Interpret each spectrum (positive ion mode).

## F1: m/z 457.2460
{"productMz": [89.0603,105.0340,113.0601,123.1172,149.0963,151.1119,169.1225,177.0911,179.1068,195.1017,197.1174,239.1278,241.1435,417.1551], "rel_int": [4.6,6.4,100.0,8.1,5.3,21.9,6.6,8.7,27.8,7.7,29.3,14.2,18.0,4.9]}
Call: Small ions: 123.1172 C9H15+, 113.0601 C6H9O2+. Formula candidates: C23H37O9+ 0.18. Retention 14.2 min.

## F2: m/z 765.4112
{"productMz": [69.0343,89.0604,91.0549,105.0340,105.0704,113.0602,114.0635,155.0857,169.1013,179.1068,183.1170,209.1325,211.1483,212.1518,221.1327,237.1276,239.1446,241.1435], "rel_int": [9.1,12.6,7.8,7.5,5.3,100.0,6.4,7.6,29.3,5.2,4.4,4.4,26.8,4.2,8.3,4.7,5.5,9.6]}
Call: Small ions: 169.1013 C13H13+, 155.0857 C12H11+, 113.0602 C6H9O2+, 105.0704 C8H9+, 91.0549 C7H7+, 89.0604 C4H9O2+, 69.0343 C4H5O+. Retention 14.2 min.

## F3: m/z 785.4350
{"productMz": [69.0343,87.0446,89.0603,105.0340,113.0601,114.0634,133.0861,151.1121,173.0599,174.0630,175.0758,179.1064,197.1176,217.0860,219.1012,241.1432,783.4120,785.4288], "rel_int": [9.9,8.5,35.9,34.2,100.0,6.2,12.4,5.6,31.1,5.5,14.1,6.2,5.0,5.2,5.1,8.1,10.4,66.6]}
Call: Small ions: 113.0601 C6H9O2+, 89.0603 C4H9O2+, 87.0446 C4H7O2+, 69.0343 C4H5O+. Retention 14.2 min.

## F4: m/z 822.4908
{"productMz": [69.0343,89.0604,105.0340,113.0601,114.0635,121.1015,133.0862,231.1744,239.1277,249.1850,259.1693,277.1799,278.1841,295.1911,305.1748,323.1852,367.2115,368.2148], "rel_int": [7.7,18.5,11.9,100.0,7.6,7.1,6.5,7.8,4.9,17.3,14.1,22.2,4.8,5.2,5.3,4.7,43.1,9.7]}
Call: Small ions: 121.1015 C9H13+, 113.0601 C6H9O2+, 89.0604 C4H9O2+, 69.0343 C4H5O+. Retention 14.2 min.

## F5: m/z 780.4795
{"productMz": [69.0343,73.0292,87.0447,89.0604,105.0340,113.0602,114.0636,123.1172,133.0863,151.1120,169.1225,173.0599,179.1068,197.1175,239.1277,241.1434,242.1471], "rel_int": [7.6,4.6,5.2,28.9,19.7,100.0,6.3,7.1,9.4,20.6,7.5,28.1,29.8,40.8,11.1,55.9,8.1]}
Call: Small ions: 123.1172 C9H15+, 113.0602 C6H9O2+, 89.0604 C4H9O2+, 87.0447 C4H7O2+, 69.0343 C4H5O+. Retention 14.2 min.

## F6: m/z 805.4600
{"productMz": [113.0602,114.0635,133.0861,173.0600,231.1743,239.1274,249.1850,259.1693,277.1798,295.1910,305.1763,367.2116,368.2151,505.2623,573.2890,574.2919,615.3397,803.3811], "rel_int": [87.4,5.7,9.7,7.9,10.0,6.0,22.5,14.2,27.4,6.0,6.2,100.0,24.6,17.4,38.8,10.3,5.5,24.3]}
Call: Best ion formula, uncertain: C40H69O16+. Retention 14.2 min.
Fragment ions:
  615.3397 C31H51O12+
  367.2116 C20H31O6+
  305.1763 C18H25O4+
  295.1910 C17H27O4+
  277.1798 C17H25O3+
  259.1693 C17H23O2+
  249.1850 C16H25O2+
  239.1274 C13H19O4+
  231.1743 C16H23O+
  173.0600 C11H9O2+
  113.0602 C6H9O2+

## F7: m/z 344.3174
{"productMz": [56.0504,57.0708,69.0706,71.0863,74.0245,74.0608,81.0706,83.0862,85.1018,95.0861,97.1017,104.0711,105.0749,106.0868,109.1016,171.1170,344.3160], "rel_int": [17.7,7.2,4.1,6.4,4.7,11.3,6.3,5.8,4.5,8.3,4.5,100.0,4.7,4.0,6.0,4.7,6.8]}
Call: Formula candidates: C20H42NO3+ 0.75. Under C20H42NO3+: assigned ions: 109.1016 C8H13+, 106.0868 C4H12NO2+, 104.0711 C4H10NO2+, 97.1017 C7H13+, 95.0861 C7H11+, 85.1018 C6H13+, 83.0862 C6H11+, 81.0706 C6H9+, 74.0608 C3H8NO+, 74.0245 C2H4NO2+, 71.0863 C5H11+, 69.0706 C5H9+, 57.0708 C4H9+, 56.0504 C3H6N+. Retention 14.2 min.

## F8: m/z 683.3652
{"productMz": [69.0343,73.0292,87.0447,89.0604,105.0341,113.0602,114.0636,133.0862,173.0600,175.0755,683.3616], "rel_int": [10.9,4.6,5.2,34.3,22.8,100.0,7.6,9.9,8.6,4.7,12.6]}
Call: Formula candidates: C35H55O13+ 0.78. The first would be C35H54O13 as [M+H]+. Under C35H55O13+: peaks explained: 175.0755 C11H11O2+, 173.0600 C11H9O2+, 113.0602 C6H9O2+, 105.0341 C7H5O+, 89.0604 C4H9O2+, 87.0447 C4H7O2+, 73.0292 C3H5O2+, 69.0343 C4H5O+. Retention 14.3 min.

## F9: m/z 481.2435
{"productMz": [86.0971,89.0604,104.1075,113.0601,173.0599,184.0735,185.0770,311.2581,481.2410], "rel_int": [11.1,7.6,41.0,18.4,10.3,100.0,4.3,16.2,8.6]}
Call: Small ions: 113.0601 C6H9O2+, 104.1075 C5H14NO+, 89.0604 C4H9O2+, 86.0971 C5H12N+. Retention 14.3 min.

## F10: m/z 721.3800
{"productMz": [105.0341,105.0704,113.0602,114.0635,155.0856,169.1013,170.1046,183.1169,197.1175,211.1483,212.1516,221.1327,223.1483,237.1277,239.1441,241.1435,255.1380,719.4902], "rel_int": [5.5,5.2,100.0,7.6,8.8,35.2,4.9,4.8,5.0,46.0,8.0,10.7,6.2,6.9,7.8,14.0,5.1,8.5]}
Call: Formula candidates: C38H57O13+ 0.65. The first would be C38H56O13 as [M+H]+. Under C38H57O13+: assigned ions: 255.1380 C17H19O2+, 241.1435 C13H21O4+, 239.1441 C17H19O+, 237.1277 C17H17O+, 223.1483 C17H19+, 221.1327 C17H17+, 211.1483 C16H19+, 197.1175 C11H17O3+, 183.1169 C14H15+, 169.1013 C13H13+, 155.0856 C12H11+, 113.0602 C6H9O2+, 105.0704 C8H9+, 105.0341 C7H5O+. Retention 14.3 min.

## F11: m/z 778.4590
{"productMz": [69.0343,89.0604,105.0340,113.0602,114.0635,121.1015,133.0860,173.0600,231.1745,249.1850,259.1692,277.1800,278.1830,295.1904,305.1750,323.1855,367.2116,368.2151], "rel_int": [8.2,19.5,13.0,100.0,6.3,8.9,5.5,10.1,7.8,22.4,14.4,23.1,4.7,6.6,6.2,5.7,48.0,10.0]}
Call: Small ions: 121.1015 C9H13+, 113.0602 C6H9O2+, 89.0604 C4H9O2+, 69.0343 C4H5O+. Retention 14.3 min.

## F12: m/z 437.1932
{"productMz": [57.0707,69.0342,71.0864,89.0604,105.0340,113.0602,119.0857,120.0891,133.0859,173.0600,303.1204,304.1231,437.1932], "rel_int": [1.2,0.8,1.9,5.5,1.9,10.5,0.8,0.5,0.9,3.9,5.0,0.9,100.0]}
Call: Best ion formula, uncertain: C24H30NaO6+. This scan alone may not settle the call. Retention 14.4 min.
Fragment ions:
  437.1932 precursor
  303.1204 C15H20NaO5+
  173.0600 C11H9O2+
  119.0857 C9H11+
  113.0602 C6H9O2+
  105.0340 C7H5O+
  71.0864 C5H11+
  69.0342 C4H5O+
  57.0707 C4H9+

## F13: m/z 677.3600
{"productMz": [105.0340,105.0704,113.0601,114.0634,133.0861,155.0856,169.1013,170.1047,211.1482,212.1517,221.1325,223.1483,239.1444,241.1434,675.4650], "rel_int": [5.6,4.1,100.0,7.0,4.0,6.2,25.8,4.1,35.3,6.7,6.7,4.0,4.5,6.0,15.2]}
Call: Small ions: 169.1013 C13H13+, 155.0856 C12H11+, 113.0601 C6H9O2+. Retention 14.4 min.

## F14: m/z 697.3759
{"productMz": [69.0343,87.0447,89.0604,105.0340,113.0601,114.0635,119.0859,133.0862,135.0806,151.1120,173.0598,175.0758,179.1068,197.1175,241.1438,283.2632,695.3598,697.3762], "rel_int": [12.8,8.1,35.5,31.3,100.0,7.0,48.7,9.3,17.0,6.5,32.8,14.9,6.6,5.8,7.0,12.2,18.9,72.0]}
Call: Small ions: 119.0859 C9H11+, 113.0601 C6H9O2+, 89.0604 C4H9O2+, 87.0447 C4H7O2+, 69.0343 C4H5O+. Formula candidates: C43H53O8+ 0.37. Retention 14.4 min.

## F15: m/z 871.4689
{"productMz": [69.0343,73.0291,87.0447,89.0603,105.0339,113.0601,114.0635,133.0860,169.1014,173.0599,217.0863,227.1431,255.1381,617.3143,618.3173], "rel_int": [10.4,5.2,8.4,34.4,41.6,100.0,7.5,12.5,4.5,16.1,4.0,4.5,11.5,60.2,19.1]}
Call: Small ions: 113.0601 C6H9O2+, 89.0603 C4H9O2+, 87.0447 C4H7O2+, 73.0291 C3H5O2+, 69.0343 C4H5O+. Retention 14.4 min.

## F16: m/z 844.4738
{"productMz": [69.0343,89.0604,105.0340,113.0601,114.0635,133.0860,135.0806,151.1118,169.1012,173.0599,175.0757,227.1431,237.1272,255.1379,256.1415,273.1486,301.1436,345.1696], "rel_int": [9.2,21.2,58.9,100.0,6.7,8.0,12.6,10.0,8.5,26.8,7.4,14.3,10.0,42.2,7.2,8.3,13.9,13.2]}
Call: Small ions: 169.1012 C13H13+, 113.0601 C6H9O2+, 89.0604 C4H9O2+, 69.0343 C4H5O+. Retention 14.4 min.

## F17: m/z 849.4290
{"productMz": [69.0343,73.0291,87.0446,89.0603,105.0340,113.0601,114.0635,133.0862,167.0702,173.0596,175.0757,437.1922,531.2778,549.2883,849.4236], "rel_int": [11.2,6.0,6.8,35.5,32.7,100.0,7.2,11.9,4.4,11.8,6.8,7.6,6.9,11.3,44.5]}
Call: Small ions: 113.0601 C6H9O2+, 89.0603 C4H9O2+, 87.0446 C4H7O2+, 73.0291 C3H5O2+, 69.0343 C4H5O+. Retention 14.4 min.

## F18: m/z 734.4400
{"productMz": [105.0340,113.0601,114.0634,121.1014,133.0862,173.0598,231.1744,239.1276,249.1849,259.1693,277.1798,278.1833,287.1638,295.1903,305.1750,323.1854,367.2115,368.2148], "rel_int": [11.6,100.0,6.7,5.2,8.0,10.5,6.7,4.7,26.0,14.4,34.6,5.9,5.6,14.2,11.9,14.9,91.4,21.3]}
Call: Small ions: 121.1014 C9H13+, 113.0601 C6H9O2+. Retention 14.4 min.

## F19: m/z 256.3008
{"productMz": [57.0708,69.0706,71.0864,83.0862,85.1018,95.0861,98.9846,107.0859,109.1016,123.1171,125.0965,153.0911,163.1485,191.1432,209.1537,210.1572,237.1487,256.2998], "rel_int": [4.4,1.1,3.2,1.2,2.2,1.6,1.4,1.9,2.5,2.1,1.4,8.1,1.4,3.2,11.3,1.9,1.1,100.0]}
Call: Best ion formula, uncertain: C17H38N+. Retention 14.4 min.

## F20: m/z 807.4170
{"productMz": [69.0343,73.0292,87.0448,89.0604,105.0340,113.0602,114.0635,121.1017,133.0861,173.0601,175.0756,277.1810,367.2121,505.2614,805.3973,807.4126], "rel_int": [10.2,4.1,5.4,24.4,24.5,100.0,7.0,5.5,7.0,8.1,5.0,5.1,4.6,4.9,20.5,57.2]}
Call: Small ions: 121.1017 C9H13+, 113.0602 C6H9O2+, 89.0604 C4H9O2+, 87.0448 C4H7O2+, 69.0343 C4H5O+. Retention 14.4 min.

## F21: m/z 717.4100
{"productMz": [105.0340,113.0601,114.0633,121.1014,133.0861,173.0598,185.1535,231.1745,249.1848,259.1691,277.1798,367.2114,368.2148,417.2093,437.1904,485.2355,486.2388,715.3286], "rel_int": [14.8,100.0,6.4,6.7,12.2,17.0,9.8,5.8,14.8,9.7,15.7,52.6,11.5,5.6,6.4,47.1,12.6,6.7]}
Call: Small ions: 121.1014 C9H13+, 113.0601 C6H9O2+. Retention 14.5 min.

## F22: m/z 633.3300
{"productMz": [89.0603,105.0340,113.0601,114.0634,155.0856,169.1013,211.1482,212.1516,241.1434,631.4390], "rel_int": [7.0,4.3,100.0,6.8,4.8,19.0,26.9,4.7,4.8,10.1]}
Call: Small ions: 169.1013 C13H13+, 113.0601 C6H9O2+, 89.0603 C4H9O2+. Retention 14.5 min.

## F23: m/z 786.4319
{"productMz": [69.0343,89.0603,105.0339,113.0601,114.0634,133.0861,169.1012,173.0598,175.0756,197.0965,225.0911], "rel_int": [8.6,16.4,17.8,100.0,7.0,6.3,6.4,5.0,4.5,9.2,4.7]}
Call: Small ions: 169.1012 C13H13+, 113.0601 C6H9O2+, 89.0603 C4H9O2+, 69.0343 C4H5O+. Retention 14.5 min.

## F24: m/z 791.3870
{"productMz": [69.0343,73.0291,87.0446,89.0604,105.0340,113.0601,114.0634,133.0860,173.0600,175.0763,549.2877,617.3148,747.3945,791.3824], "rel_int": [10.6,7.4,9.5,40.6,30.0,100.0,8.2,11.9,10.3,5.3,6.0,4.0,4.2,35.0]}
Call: Small ions: 113.0601 C6H9O2+, 89.0604 C4H9O2+, 87.0446 C4H7O2+, 73.0291 C3H5O2+, 69.0343 C4H5O+. Retention 14.5 min.

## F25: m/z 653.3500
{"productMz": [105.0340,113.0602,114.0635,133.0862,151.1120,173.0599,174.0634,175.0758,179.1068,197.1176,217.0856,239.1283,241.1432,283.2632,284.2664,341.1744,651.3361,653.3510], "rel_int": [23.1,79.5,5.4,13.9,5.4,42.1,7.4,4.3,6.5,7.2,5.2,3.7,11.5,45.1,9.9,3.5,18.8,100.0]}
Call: Small ions: 113.0602 C6H9O2+. Formula candidates: C41H49O7+ 0.15. Retention 14.5 min.

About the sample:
Organism or sample type: Theonella swinhoei
Mass spectrometer: Q Exactive
Strain: yellow chemotype
Project: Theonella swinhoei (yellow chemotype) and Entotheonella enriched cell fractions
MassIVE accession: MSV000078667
